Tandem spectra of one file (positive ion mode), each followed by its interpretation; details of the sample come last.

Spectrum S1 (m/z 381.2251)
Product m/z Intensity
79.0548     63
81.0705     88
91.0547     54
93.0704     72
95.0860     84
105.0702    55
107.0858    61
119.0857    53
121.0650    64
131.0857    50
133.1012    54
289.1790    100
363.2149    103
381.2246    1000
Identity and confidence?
Mass differences fit H2O to 363.2149. By mass alone: 133.1012 C10H13+, 131.0857 C10H11+, 121.0650 C8H9O+, 119.0857 C9H11+, 107.0858 C8H11+, 105.0702 C8H9+, 95.0860 C7H11+, 93.0704 C7H9+, 91.0547 C7H7+, 81.0705 C6H9+, 79.0548 C6H7+. Often a marker: 91.0547 (benzyl or tropylium); isomers are possible. Retention time: 596 s.

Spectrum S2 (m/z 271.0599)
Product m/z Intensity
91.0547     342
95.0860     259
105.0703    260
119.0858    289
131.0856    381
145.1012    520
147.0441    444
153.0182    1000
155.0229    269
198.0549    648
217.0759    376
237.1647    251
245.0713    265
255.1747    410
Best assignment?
Ion formula probably C15H11O5+. Much of the strong signal is not assigned to this ion. Retention time: 597 s.

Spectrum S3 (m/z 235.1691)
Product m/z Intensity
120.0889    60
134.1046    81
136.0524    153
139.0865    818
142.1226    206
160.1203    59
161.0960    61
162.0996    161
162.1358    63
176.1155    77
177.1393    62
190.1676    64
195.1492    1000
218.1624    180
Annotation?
C15H23O2+; most likely C15H22O2 as [M+H]+. No structure assigned. Much of the strong signal is not assigned to this ion. Retention time: 598 s.

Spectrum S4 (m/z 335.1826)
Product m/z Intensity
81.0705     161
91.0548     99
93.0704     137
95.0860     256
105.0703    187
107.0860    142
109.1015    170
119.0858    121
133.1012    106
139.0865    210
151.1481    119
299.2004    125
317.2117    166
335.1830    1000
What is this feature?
Candidate ion formulas, none certain: C15H23N6O3+ 0.83. Top candidate: [M+H]+ of C15H22N6O3. Under C15H23N6O3+: assigned ions: 151.1481 C11H19+, 139.0865 C7H11N2O+, 133.1012 C10H13+, 119.0858 C9H11+, 109.1015 C8H13+, 107.0860 C8H11+, 105.0703 C8H9+, 95.0860 C7H11+, 93.0704 C7H9+, 91.0548 C7H7+, 81.0705 C6H9+. Retention time: 599 s.

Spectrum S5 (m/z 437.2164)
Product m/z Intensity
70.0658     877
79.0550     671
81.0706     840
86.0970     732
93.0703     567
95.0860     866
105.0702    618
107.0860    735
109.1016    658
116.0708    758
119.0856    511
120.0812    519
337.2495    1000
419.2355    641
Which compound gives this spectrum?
By mass alone: 120.0812 C8H10N+, 119.0856 C9H11+, 116.0708 C5H10NO2+, 109.1016 C8H13+, 107.0860 C8H11+, 105.0702 C8H9+, 95.0860 C7H11+, 93.0703 C7H9+, 86.0970 C5H12N+. Often a marker: 120.0812 (phenylalanine immonium), 86.0970 (leucine or isoleucine immonium); isomers are possible. Retention time: 599 s.

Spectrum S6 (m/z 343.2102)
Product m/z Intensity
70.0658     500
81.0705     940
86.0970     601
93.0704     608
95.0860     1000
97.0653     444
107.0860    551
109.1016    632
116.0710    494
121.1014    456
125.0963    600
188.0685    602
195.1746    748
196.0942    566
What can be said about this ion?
By mass alone: 125.0963 C8H13O+, 121.1014 C9H13+, 116.0710 C5H10NO2+, 109.1016 C8H13+, 107.0860 C8H11+, 97.0653 C6H9O+, 95.0860 C7H11+, 93.0704 C7H9+, 86.0970 C5H12N+. Often a marker: 86.0970 (leucine or isoleucine immonium); isomers are possible. Retention time: 600 s.

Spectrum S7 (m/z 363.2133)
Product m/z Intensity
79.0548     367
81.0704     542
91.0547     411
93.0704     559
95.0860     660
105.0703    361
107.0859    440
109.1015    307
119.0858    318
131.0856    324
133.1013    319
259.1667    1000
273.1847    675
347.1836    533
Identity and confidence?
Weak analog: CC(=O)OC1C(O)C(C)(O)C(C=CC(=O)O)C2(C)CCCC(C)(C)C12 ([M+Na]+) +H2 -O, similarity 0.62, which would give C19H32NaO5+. By mass alone: 133.1013 C10H13+, 131.0856 C10H11+, 119.0858 C9H11+, 109.1015 C8H13+, 107.0859 C8H11+, 105.0703 C8H9+, 95.0860 C7H11+, 93.0704 C7H9+, 91.0547 C7H7+, 81.0704 C6H9+, 79.0548 C6H7+. Often a marker: 91.0547 (benzyl or tropylium); isomers are possible. Retention time: 607 s.

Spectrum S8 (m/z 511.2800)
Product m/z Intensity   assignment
70.0659     419         C4H8N+
81.0706     410         C6H9+
86.0970     1000        C5H12N+
95.0860     321         C7H11+
100.0398    478         C4H6NO2+
107.0859    327         C8H11+
109.1015    315         C8H13+
139.0865    491         C7H11N2O+
140.0689    511
168.1018    499         C9H14NO2+
183.0763    371         C8H11N2O3+
185.1292    387         C9H17N2O2+
477.2687    610
495.2784    858
Best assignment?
C29H39N2O6+; most likely C29H38N2O6 as [M+H]+. No structure assigned. A better scan would help confirm this. Retention time: 612 s.
Possible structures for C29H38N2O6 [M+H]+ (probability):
  Maltophilin, CCC1CC2CC3C4CC=CC(=O)NCCC(O)C5NC(=O)C(=C(O)C=CC4CC(=O)C3C2C1C)C5=O: 15%
  10-epi-FI-2, CCC1CC2CC3C4CC=CC(=O)NCCCC5NC(=O)C(=C(O)C=CC4CC(=O)C3C2(O)C1C)C5=O: 3%
  not listed: 82%

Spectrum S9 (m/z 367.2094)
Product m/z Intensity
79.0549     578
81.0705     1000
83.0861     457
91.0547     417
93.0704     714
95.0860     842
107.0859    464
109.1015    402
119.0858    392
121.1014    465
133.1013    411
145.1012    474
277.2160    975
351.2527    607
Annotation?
By mass alone: 145.1012 C11H13+, 133.1013 C10H13+, 121.1014 C9H13+, 119.0858 C9H11+, 109.1015 C8H13+, 107.0859 C8H11+, 95.0860 C7H11+, 93.0704 C7H9+, 91.0547 C7H7+, 83.0861 C6H11+, 81.0705 C6H9+. Often a marker: 91.0547 (benzyl or tropylium); isomers are possible. Retention time: 612 s.

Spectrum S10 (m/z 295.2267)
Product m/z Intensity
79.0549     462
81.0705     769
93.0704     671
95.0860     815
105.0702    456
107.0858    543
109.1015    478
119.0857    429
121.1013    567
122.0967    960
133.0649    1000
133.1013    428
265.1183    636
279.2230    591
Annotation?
By mass alone: 133.1013 C10H13+, 121.1013 C9H13+, 119.0857 C9H11+, 109.1015 C8H13+, 107.0858 C8H11+, 105.0702 C8H9+, 95.0860 C7H11+, 93.0704 C7H9+. Retention time: 616 s.

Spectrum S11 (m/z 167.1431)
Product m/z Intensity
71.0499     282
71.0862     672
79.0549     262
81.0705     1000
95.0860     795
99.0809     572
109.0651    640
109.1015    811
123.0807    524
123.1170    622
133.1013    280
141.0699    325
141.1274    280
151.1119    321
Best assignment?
Mass differences fit C5H8 to 99.0809. By mass alone: 151.1119 C10H15O+, 141.1274 C9H17O+, 123.1170 C9H15+, 123.0807 C8H11O+, 109.1015 C8H13+, 109.0651 C7H9O+, 99.0809 C6H11O+, 95.0860 C7H11+, 81.0705 C6H9+. Retention time: 617 s.

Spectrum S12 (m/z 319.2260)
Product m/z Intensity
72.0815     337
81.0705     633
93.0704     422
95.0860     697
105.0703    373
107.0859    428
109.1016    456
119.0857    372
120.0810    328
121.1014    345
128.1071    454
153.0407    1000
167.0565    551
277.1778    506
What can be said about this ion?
By mass alone: 128.1071 C7H14NO+, 121.1014 C9H13+, 119.0857 C9H11+, 109.1016 C8H13+, 107.0859 C8H11+, 105.0703 C8H9+, 95.0860 C7H11+, 93.0704 C7H9+, 81.0705 C6H9+. Retention time: 619 s.

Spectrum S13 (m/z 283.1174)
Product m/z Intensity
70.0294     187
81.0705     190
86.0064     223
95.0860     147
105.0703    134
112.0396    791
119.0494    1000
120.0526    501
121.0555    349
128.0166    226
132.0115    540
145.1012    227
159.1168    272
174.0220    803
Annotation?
Ion formula probably C14H19O6+. Much of the strong signal is not assigned to this ion. Retention time: 620 s.

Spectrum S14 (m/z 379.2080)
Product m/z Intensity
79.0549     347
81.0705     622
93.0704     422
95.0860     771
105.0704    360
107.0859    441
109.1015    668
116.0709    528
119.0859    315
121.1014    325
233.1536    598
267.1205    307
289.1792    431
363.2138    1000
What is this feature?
Candidate ion formulas, none certain: C17H35N2O3S2+ 0.16. By mass alone: 121.1014 C9H13+, 119.0859 C9H11+, 116.0709 C5H10NO2+, 109.1015 C8H13+, 107.0859 C8H11+, 105.0704 C8H9+, 95.0860 C7H11+, 93.0704 C7H9+, 81.0705 C6H9+. Retention time: 621 s.

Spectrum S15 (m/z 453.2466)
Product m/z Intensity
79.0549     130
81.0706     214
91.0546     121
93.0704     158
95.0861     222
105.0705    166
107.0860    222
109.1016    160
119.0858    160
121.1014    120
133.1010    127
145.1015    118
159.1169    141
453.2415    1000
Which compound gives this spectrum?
By mass alone: 159.1169 C12H15+, 145.1015 C11H13+, 133.1010 C10H13+, 121.1014 C9H13+, 119.0858 C9H11+, 109.1016 C8H13+, 107.0860 C8H11+, 105.0705 C8H9+, 95.0861 C7H11+, 93.0704 C7H9+, 91.0546 C7H7+. Often a marker: 91.0546 (benzyl or tropylium); isomers are possible. Retention time: 622 s.

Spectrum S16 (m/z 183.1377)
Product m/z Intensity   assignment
72.9378     208
81.0705     535         C6H9+
93.0704     191         C7H9+ (loss of C4H10O2)
95.0860     479         C7H11+ (loss of C4H8O2)
109.1016    288         C8H13+ (loss of C3H6O2)
113.9640    1000
118.9677    397
119.0858    304         C9H11+ (loss of C2H8O2)
123.0807    332         C8H11O+ (loss of C3H8O)
123.1170    295         C9H15+ (loss of C2H4O2)
131.9743    619
137.0962    255         C9H13O+ (loss of C2H6O)
147.1169    196         C11H15+ (loss of 2 H2O)
159.9693    198
Best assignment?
C11H19O2+; most likely C11H18O2 as [M+H]+. No structure assigned. Retention time: 623 s.

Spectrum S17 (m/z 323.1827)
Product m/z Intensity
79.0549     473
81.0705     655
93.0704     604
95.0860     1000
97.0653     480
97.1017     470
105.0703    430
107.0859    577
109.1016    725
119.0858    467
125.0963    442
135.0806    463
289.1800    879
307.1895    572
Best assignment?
By mass alone: 125.0963 C8H13O+, 119.0858 C9H11+, 109.1016 C8H13+, 107.0859 C8H11+, 105.0703 C8H9+, 97.1017 C7H13+, 97.0653 C6H9O+, 95.0860 C7H11+, 93.0704 C7H9+, 81.0705 C6H9+. Retention time: 625 s.

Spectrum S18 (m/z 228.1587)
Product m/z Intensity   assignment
70.0658     378         C4H8N+
81.0705     256         C6H9+
86.0970     353         C5H12N+
91.0547     183         C7H7+
95.0860     238         C7H11+
105.0703    170         C8H9+
109.1015    1000        C8H13+
116.0709    575         C5H10NO2+
119.0858    182         C9H11+
131.0857    328         C10H11+ (loss of C2H11NO3)
145.1011    214         C11H13+ (loss of CH9NO3)
159.1168    295
173.1172    220         C9H17O3+ (loss of C3H5N)
173.1325    203
Identity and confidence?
Ion formula probably C12H22NO3+. Retention time: 626 s.

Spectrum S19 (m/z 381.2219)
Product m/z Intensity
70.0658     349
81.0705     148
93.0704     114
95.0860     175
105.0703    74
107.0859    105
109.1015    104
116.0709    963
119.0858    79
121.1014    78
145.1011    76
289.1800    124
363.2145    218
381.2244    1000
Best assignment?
By mass alone: 145.1011 C11H13+, 121.1014 C9H13+, 119.0858 C9H11+, 116.0709 C5H10NO2+, 109.1015 C8H13+, 107.0859 C8H11+, 105.0703 C8H9+, 95.0860 C7H11+, 93.0704 C7H9+, 81.0705 C6H9+. Retention time: 627 s.

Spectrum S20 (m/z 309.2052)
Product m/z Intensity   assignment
79.0548     367         C6H7+
81.0704     625         C6H9+
91.0547     328         C7H7+
93.0704     577         C7H9+
95.0860     711         C7H11+
105.0703    322         C8H9+
107.0859    474         C8H11+
109.1015    368         C8H13+
119.0857    336         C9H11+
121.1014    356         C9H13+
133.1012    421         C10H13+
138.0550    507
275.2004    1000
293.2104    884
Which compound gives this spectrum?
The ion is C18H29O4+. Retention time: 634 s.

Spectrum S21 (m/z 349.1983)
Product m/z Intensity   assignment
71.0862     530         C5H11+
79.0548     670         C6H7+
81.0705     1000        C6H9+
91.0547     559         C7H7+
93.0704     880         C7H9+
95.0860     779         C7H11+
99.0809     513         C6H11O+
105.0702    644         C8H9+
107.0859    660         C8H11+
109.1015    490         C8H13+
119.0857    549         C9H11+
147.1168    478         C11H15+
259.2055    679
277.2160    705
Which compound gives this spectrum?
C18H30NaO5+; most likely C18H30O5 as [M+Na]+. No structure assigned. A better scan would help confirm this. Retention time: 638 s.

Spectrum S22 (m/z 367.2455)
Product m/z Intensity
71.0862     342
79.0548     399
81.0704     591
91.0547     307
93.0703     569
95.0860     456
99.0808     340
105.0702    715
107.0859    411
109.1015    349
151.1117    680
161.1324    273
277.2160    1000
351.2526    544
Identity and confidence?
Candidate ion formulas, none certain: C19H36NaO5+ 0.11. By mass alone: 161.1324 C12H17+, 151.1117 C10H15O+, 109.1015 C8H13+, 107.0859 C8H11+, 105.0702 C8H9+, 99.0808 C6H11O+, 95.0860 C7H11+, 93.0703 C7H9+, 91.0547 C7H7+, 81.0704 C6H9+, 79.0548 C6H7+. Often a marker: 91.0547 (benzyl or tropylium); isomers are possible. Retention time: 646 s.

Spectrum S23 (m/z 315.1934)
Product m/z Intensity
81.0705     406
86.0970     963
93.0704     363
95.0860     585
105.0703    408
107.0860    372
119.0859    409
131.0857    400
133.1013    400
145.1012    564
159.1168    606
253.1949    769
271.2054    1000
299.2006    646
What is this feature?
By mass alone: 159.1168 C12H15+, 145.1012 C11H13+, 133.1013 C10H13+, 131.0857 C10H11+, 119.0859 C9H11+, 107.0860 C8H11+, 105.0703 C8H9+, 95.0860 C7H11+, 93.0704 C7H9+, 86.0970 C5H12N+, 81.0705 C6H9+. Often a marker: 86.0970 (leucine or isoleucine immonium); isomers are possible. Retention time: 648 s.

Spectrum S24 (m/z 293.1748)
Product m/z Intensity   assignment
79.0558     301
81.0715     396
91.0558     292
93.0714     370
95.0507     319
95.0871     371
105.0702    281         C8H9+
107.0859    315         C8H11+
119.0857    269         C9H11+
121.1013    307         C9H13+
137.0961    332         C9H13O+
149.0961    320         C10H13O+
257.1898    269
275.2004    1000
What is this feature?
The ion is C17H25O4+. Possibly formed in the source. Retention time: 651 s.

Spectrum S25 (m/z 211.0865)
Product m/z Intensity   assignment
95.0859     10
167.0604    6
169.0759    119         C11H9N2+ (loss of C2H2O)
185.0709    22          C11H9N2O+ (loss of C2H2)
193.0760    156         C13H9N2+ (loss of H2O)
211.0865    1000        precursor
Which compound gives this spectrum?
Likely 1-acetyl beta carboline, CC(=O)c1nccc2c1[nH]c1ccccc12 (C13H10N2O, [M+H]+). Retention time: 653 s.
Possible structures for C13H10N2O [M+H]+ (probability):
  1-acetyl beta carboline, CC(=O)c1nccc2c1[nH]c1ccccc12: 74%
  1-(9H-pyrido[3,4-b]indol-4-yl)ethanone, CC(=O)c1cncc2[nH]c3ccccc3c12: 5%
  not listed: 21%

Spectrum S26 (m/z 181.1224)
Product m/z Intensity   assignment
79.0549     383         C6H7+
81.0705     558         C6H9+
83.0498     179         C5H7O+ (loss of C6H10O)
93.0704     546         C7H9+ (loss of C4H8O2)
95.0860     137         C7H11+ (loss of C4H6O2)
107.0859    363         C8H11+ (loss of C3H6O2)
116.9722    522
121.1014    1000        C9H13+ (loss of C2H4O2)
123.0806    159         C8H11O+ (loss of C3H6O)
135.1170    346         C10H15+ (loss of CH2O2)
139.9880    134
145.1012    226         C11H13+ (loss of 2 H2O)
163.1118    258         C11H15O+ (loss of H2O)
181.1224    181         precursor
Annotation?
C11H17O2+; most likely C11H16O2 as [M+H]+. No structure assigned. Retention time: 655 s.

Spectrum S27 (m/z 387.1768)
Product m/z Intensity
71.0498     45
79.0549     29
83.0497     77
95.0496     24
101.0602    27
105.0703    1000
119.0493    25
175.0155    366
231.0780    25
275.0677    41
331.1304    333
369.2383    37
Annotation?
Candidate ion formulas, none certain: C15H32O9P+ 0.10. By mass alone: 105.0703 C8H9+, 83.0497 C5H7O+. Retention time: 660 s.

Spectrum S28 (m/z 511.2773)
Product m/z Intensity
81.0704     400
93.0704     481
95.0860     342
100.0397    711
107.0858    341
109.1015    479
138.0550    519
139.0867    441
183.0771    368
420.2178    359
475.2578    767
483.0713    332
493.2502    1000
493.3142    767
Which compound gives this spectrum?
Mass differences fit 2 H2O to 475.2578. By mass alone: 139.0867 C7H11N2O+, 138.0550 C7H8NO2+, 109.1015 C8H13+, 107.0858 C8H11+, 100.0397 C4H6NO2+, 95.0860 C7H11+, 93.0704 C7H9+, 81.0704 C6H9+. Retention time: 661 s.

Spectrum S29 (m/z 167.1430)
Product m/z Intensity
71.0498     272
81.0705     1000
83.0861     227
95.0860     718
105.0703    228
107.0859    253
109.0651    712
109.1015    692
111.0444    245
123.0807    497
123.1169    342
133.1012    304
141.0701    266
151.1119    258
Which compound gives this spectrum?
By mass alone: 151.1119 C10H15O+, 123.1169 C9H15+, 123.0807 C8H11O+, 109.1015 C8H13+, 109.0651 C7H9O+, 107.0859 C8H11+, 95.0860 C7H11+, 83.0861 C6H11+, 81.0705 C6H9+. Retention time: 662 s.

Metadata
Sample origin: Streptomyces clavuligerus
MS platform: Q Exactive
Run details: extract: methanol; genotype: nocE overexpression
Project: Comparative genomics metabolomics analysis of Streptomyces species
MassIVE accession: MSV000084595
